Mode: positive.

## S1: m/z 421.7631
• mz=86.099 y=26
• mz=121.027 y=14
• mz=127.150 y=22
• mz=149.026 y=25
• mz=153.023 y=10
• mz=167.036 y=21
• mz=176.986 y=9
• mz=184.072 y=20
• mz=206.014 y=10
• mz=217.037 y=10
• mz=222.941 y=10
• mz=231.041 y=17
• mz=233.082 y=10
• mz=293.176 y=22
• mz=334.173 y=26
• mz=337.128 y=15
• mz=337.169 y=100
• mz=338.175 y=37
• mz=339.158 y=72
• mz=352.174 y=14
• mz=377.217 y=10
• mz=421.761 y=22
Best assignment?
No annotation. Elutes at 10.0 min.

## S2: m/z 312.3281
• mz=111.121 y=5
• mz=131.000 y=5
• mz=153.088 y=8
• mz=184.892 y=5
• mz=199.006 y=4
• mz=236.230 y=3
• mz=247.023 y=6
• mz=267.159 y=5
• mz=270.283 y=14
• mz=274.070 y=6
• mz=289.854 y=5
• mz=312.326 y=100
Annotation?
Tentative composition C20H42NO+. A better scan would help confirm this. Elutes at 10.5 min.

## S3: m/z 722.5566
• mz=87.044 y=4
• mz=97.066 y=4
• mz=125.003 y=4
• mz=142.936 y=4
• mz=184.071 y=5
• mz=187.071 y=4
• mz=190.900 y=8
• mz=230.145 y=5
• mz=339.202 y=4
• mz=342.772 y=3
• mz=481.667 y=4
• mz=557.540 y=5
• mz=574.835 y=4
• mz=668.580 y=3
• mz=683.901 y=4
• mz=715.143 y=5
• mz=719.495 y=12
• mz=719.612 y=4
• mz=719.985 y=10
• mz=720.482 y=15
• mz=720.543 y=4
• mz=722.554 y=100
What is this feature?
Not annotated. Elutes at 10.5 min.

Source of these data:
Species: Mus musculus
Instrument: maXis
Material: serum
Treatment: saline, Streptococcus
Study: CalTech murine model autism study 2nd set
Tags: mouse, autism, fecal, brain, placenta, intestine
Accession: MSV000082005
